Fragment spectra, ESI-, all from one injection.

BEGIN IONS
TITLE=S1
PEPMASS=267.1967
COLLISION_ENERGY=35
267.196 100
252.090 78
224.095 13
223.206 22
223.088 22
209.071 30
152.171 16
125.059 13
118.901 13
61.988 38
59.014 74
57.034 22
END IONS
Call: Losses from the precursor: CO2 to 223.206. No confident formula. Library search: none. RT 1.2 min.

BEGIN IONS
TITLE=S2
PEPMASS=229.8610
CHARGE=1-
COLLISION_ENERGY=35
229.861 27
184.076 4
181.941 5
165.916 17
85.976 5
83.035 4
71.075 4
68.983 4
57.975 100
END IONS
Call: Likely inorganic or metal-containing ion. RT 1.0 min.

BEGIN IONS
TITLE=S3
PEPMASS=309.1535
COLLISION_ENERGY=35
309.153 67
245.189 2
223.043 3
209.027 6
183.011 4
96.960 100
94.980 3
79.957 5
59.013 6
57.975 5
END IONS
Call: Probably not a sample metabolite as such: copper adduct ion, CuC17H28N-. The spectrum may be mixed. RT 1.0 min.

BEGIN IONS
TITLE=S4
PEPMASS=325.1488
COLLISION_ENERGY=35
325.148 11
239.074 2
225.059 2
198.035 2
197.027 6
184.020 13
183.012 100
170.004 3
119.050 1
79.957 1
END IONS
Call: Ranked ion formulas (unconfirmed): C17H25O4S-, score 0.45. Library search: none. The spectrum may be mixed. RT 1.0 min.

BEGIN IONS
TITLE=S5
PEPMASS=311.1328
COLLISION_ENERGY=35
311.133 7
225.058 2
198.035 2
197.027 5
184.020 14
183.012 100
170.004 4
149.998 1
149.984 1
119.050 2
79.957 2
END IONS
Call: Ranked ion formulas (unconfirmed): C16H23O4S-, score 0.66. Top candidate: [M-H]- of C16H24O4S. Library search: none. The spectrum may be mixed. RT 1.0 min.

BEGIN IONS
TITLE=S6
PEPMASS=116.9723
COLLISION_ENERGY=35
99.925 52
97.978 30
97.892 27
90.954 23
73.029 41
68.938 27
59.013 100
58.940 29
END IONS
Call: No confident formula. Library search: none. RT 0.4 min.

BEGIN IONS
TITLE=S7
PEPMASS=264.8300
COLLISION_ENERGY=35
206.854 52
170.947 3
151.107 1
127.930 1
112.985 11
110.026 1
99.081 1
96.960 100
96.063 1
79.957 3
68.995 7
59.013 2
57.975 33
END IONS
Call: Likely inorganic or metal-containing ion. The spectrum may be mixed. RT 1.0 min.

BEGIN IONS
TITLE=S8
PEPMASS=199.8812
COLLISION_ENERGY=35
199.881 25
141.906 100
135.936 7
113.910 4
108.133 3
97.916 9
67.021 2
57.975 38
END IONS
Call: Likely inorganic or metal-containing ion. RT 1.0 min.

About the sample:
Source: Vibrio cholerae
MS platform: Thermo Fusion Orbitrap
Method: hilic neg
Strain: N16961 background
Material: bacterial cells
Sample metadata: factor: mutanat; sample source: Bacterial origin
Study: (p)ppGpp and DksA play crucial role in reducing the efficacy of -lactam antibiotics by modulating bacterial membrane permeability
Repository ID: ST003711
